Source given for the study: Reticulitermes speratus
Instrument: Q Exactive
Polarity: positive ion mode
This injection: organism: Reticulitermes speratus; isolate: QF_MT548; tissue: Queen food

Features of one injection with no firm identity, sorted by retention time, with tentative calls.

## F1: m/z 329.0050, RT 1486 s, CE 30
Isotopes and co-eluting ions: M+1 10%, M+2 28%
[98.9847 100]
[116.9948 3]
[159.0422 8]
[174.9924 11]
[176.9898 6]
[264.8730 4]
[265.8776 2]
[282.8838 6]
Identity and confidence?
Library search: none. Tentative formulas, best first: C6H11N4O8P2+ (score 0.15, explains 47%).

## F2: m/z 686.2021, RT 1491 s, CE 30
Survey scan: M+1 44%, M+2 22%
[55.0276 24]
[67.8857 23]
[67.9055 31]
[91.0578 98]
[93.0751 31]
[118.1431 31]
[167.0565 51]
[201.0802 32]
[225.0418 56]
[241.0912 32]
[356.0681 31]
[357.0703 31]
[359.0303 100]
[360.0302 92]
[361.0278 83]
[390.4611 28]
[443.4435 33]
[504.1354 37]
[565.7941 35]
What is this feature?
Likely siloxane background ion. This scan alone may not settle the call. Confidence 0.93.

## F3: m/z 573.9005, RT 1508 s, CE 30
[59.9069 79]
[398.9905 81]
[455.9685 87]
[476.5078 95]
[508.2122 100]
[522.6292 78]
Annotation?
Likely inorganic or metal-containing ion. Confidence 0.65.

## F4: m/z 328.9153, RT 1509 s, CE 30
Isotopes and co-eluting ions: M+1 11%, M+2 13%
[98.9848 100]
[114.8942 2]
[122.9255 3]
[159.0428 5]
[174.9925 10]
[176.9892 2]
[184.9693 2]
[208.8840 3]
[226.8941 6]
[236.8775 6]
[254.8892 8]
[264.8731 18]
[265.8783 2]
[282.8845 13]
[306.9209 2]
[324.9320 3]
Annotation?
Likely inorganic or metal-containing ion. Confidence 0.80.

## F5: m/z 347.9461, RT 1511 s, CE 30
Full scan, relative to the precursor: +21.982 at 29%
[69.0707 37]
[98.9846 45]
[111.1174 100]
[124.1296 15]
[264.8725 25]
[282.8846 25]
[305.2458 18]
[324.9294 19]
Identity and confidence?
Likely inorganic or metal-containing ion. Confidence 0.80.

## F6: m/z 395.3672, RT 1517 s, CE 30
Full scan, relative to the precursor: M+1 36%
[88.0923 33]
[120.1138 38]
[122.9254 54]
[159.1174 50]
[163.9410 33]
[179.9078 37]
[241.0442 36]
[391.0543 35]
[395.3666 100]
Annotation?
Tentative composition C29H47+. This ion alone may not settle the call. Much of the strong signal is not assigned to this ion.

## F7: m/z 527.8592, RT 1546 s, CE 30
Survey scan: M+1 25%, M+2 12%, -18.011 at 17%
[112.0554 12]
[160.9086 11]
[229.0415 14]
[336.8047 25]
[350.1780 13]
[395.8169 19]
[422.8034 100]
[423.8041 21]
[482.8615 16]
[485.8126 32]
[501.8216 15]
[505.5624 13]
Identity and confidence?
Likely inorganic or metal-containing ion. Confidence 0.80.

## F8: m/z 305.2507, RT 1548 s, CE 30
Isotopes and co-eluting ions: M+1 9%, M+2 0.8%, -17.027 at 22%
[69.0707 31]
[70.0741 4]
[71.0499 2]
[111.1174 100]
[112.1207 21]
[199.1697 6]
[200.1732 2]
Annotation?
Tentatively 2,2,4-Trimethyl-1,3-pentadienol diisobutyrate, CC(C)C(=O)OCC(C)(C)C(OC(=O)C(C)C)C(C)C (C16H30O4, [M+NH4]+). What was isolated is the M+1 isotope of that ion. Confidence 0.65.

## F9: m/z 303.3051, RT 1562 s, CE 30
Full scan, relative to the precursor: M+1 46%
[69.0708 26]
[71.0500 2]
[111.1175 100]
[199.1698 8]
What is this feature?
Tentative composition C22H39+. Possibly formed in the source. Confidence 0.88.
Annotated peaks: 111.1175: C8H15+; 69.0708: C5H9+

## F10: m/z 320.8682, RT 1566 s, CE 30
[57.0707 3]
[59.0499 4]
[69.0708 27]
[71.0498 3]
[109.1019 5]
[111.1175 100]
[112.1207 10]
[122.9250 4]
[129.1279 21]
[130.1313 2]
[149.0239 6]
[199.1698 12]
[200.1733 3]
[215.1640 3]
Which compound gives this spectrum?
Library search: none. Formula: undetermined. The spectrum may be mixed.

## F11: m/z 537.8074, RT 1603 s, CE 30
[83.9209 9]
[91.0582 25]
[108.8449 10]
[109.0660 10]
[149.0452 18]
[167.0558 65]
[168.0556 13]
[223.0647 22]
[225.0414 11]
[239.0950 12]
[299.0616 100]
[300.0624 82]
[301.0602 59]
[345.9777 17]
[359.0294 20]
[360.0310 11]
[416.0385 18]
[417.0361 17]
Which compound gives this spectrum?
Likely siloxane background ion. Confidence 0.95.

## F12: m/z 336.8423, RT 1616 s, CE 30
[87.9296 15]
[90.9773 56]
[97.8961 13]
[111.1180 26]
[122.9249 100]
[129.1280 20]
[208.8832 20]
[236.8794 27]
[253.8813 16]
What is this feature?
Likely inorganic or metal-containing ion. Confidence 0.80.

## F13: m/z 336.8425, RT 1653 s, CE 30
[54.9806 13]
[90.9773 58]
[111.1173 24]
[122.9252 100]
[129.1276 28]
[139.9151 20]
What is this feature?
Likely inorganic or metal-containing ion. Confidence 0.80.

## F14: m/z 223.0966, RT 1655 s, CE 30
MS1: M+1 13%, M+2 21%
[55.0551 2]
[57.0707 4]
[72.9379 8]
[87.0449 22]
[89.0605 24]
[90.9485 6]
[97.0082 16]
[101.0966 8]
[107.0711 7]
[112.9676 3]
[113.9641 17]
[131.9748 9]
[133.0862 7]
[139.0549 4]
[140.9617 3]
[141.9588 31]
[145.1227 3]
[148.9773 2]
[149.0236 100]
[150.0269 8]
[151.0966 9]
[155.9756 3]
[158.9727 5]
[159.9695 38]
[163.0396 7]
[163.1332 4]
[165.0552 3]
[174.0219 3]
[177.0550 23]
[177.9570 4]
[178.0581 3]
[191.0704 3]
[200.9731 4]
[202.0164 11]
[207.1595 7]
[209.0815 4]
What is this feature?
[M+H]+ of C12H14O4; probably Diethyl phthalate, CCOC(=O)c1ccccc1C(=O)OCC or a near isomer. Confidence 0.82.
Annotated peaks: 177.0550: C10H9O3+; 163.0396: C9H7O3+; 149.0236: C8H5O3+; 107.0711: C4H11O3+; 89.0605: C4H9O2+; 87.0449: C4H7O2+
Candidates for C12H14O4 [M+H]+, with the chance of each: 0.43 Diethyl phthalate, CCOC(=O)c1ccccc1C(=O)OCC; 0.57 not listed

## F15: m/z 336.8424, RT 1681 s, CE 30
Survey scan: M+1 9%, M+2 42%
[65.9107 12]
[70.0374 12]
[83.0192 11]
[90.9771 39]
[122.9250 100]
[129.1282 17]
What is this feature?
Likely inorganic or metal-containing ion. Confidence 0.80.

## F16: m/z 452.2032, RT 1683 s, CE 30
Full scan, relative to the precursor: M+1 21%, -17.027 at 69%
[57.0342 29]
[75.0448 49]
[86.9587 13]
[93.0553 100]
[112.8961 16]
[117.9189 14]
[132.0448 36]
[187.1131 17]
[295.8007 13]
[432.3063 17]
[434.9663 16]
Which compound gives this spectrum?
Likely formula C21H26N2O8 ([M+NH4]+, ion C21H30N3O8+). This scan alone may not settle the call. Confidence 0.88.
Annotated peaks: 187.1131: C13H15O+; 132.0448: C8H6NO+; 93.0553: C3H9O3+; 75.0448: C3H7O2+; 57.0342: C3H5O+
Candidates for C21H26N2O8 [M+NH4]+, with the chance of each: 0.17 O=C(Nc1ccc(Cc2ccc(NC(=O)OCC(O)CO)cc2)cc1)OCC(O)CO (in silico); 0.05 O=C(Nc1ccc(Cc2ccc(NC(=O)OC(CO)CO)cc2)cc1)OC(CO)CO; 0.78 not listed
